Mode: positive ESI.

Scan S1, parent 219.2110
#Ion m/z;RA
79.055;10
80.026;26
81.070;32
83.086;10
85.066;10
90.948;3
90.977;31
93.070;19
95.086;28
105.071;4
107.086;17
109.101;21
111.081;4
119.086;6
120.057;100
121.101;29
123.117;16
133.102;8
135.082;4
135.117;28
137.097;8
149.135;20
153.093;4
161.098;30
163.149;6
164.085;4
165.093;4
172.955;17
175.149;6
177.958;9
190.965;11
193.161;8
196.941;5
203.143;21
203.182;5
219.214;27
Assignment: Best ion formula, uncertain: C16H27+. Elutes at 1.1 min.

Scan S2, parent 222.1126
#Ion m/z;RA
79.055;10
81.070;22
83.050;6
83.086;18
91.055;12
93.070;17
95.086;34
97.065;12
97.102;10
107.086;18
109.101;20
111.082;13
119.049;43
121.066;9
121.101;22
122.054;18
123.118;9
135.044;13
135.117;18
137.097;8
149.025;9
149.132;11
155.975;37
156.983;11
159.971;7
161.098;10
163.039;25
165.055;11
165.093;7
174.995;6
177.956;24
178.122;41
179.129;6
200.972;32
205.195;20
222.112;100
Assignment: Best ion formula, uncertain: C12H16NO3+. Elutes at 1.1 min.
Assigned peaks: 222.112: C12H16NO3+ (precursor); 178.122: C11H16NO+ loss of CO2; 165.055: C9H9O3+ loss of C3H7N; 163.039: C9H7O3+ loss of C3H9N; 135.044: C8H7O2+ loss of C4H9NO; 119.049: C8H7O+ loss of C4H9NO2; 109.101: C8H13+ loss of C4H3NO3; 107.086: C8H11+ loss of C4H5NO3; 97.102: C7H13+ loss of C5H3NO3; 97.065: C6H9O+ loss of C6H7NO2; 95.086: C7H11+ loss of C5H5NO3; 93.070: C7H9+ loss of C5H7NO3; 91.055: C7H7+ loss of C5H9NO3; 83.086: C6H11+ loss of C6H5NO3; 83.050: C5H7O+ loss of C7H9NO2; 81.070: C6H9+ loss of C6H7NO3; 79.055: C6H7+ loss of C6H9NO3

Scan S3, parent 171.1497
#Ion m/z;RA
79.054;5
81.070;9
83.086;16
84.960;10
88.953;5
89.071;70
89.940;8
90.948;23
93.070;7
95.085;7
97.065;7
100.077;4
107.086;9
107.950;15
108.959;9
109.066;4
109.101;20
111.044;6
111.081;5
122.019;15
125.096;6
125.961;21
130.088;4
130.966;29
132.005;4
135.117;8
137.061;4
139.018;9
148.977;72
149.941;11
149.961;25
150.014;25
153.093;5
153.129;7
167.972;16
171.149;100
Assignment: Best ion formula, uncertain: C9H19N2O+. Some main peaks are unassigned, so the spectrum may be mixed. Elutes at 1.1 min.

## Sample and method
The study covers: Homo sapiens, Propionibacterium acnes
MS platform: Q Exactive
Preparation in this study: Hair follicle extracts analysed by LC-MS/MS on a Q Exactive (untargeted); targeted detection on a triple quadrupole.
Dataset: hair follicles propimycin detection
